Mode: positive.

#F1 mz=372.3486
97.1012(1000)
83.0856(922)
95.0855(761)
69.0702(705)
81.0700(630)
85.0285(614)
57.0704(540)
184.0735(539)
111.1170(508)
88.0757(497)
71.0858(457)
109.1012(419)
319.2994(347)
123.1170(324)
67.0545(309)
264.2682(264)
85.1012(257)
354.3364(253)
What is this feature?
Ranked ion formulas (unconfirmed): C22H46NO3+, score 0.86. Top candidate: [M+H]+ of C22H45NO3. Assuming C22H46NO3+: peaks explained: 354.3364 C22H44NO2+, 319.2994 C22H39O+, 123.1170 C9H15+, 111.1170 C8H15+, 109.1012 C8H13+, 97.1012 C7H13+, 95.0855 C7H11+, 88.0757 C4H10NO+, 85.1012 C6H13+, 85.0285 C4H5O2+, 83.0856 C6H11+, 81.0700 C6H9+, 71.0858 C5H11+, 69.0702 C5H9+, 67.0545 C5H7+, 57.0704 C4H9+. Retention time: 322 s.

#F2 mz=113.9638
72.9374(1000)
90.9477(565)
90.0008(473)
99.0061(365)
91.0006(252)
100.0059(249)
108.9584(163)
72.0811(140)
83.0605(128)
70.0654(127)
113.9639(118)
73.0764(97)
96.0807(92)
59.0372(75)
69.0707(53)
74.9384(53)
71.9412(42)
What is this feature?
Reads as iron adduct ion (FeC2H4NO+). (p = 0.97). Retention time: 328 s.

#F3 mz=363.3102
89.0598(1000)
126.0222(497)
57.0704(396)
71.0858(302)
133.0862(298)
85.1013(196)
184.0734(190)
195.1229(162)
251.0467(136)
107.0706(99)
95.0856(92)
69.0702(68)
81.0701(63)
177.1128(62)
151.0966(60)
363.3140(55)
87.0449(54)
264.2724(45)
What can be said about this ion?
[M+H]+ of C20H42O5; a weak lead is 3,6,9,12-Tetraoxatetracosan-1-ol, CCCCCCCCCCCCOCCOCCOCCOCCO or something close to it. Class: Organooxygen compounds. (p = 0.61). Retention time: 335 s.
Peak assignments: 363.3140: C20H43O5+ precursor; 195.1229: C8H19O5+; 151.0966: C6H15O4+; 107.0706: C4H11O3+; 95.0856: C7H11+; 87.0449: C4H7O2+; 85.1013: C6H13+; 81.0701: C6H9+; 71.0858: C5H11+; 69.0702: C5H9+; 57.0704: C4H9+
Ranked candidates for C20H42O5 [M+H]+: 3,6,9,12-Tetraoxatetracosan-1-ol, CCCCCCCCCCCCOCCOCCOCCOCCO 0.61; 2-[2-[2-[2-(3-methylundecoxy)ethoxy]ethoxy]ethoxy]ethanol, CCCCCCCCC(C)CCOCCOCCOCCOCCO 0.04; 2-[2-[2-[2-(5-methylundecoxy)ethoxy]ethoxy]ethoxy]ethanol, CCCCCCC(C)CCCCOCCOCCOCCOCCO 0.03; something else 0.32

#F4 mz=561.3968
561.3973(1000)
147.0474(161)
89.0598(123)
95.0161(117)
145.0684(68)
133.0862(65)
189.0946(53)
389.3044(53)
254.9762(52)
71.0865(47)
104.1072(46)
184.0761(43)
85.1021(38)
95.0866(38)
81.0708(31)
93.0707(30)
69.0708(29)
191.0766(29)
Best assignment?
Ion formula C28H58NaO9+; adduct and structure open. Another ion of the same compound would help confirm this. Retention time: 332 s.

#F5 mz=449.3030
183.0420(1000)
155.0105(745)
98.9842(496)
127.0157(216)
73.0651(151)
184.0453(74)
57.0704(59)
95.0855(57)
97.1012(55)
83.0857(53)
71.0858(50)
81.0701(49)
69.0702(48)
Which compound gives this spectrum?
Tentative composition C23H46O6P+. Another ion of the same compound would help confirm this. (p = 0.85). Retention time: 328 s.
Peak assignments: 183.0420: C5H12O5P+; 155.0105: C3H8O5P+; 127.0157: C2H8O4P+; 98.9842: H4O4P+; 97.1012: C7H13+; 95.0855: C7H11+; 83.0857: C6H11+; 81.0701: C6H9+; 73.0651: C4H9O+; 71.0858: C5H11+; 69.0702: C5H9+; 57.0704: C4H9+

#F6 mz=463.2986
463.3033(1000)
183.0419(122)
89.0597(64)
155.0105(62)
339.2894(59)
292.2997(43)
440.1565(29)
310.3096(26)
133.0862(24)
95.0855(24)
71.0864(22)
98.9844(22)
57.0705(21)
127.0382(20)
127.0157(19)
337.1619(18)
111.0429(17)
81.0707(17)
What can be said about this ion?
Fragments with one fitting formula: 95.0855 C7H11+, 89.0597 C4H9O2+, 81.0707 C6H9+, 71.0864 C5H11+, 57.0705 C4H9+. Possible markers: 89.0597 (polyethylene glycol unit). Retention time: 329 s.

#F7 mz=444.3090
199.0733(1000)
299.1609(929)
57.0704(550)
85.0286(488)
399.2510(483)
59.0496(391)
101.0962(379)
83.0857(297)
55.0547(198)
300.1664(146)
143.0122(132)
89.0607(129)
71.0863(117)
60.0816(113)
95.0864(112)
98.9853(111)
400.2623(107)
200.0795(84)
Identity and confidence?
Likely formula C20H43O7P ([M+NH4]+, ion C20H47NO7P+). (p = 0.84). Retention time: 321 s.
Peak assignments: 399.2510: C18H40O7P+ (loss of C2H7N); 299.1609: C12H28O6P+; 199.0733: C6H16O5P+; 101.0962: C6H13O+; 95.0864: C7H11+; 89.0607: C4H9O2+; 85.0286: C4H5O2+; 83.0857: C6H11+; 71.0863: C5H11+; 59.0496: C3H7O+; 57.0704: C4H9+; 55.0547: C4H7+

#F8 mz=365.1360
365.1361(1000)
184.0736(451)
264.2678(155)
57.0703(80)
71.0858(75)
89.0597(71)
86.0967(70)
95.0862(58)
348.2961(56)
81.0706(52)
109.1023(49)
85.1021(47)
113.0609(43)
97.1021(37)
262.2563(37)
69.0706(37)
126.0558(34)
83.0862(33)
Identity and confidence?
Fragments with one fitting formula: 126.0558 C6H8NO2+, 97.1021 C7H13+, 95.0862 C7H11+, 89.0597 C4H9O2+, 86.0967 C5H12N+, 85.1021 C6H13+, 83.0862 C6H11+, 81.0706 C6H9+, 71.0858 C5H11+, 69.0706 C5H9+, 57.0703 C4H9+. Possible markers: 89.0597 (polyethylene glycol unit). Retention time: 322 s.

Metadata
Species: Mus musculus
Acquired on: Q-Exactive
Preparation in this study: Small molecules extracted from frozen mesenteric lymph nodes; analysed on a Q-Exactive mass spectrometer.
Medium: high-fat diet
Latitude and longitude as deposited: 32.84 N, 117.26 W
Genotype: LDLR knockout
Treatment: room air control
Time: 6 weeks
Material: mesenteric lymph node
Data set: Mouse Mesenteric Lymph Node Metabolites
Repository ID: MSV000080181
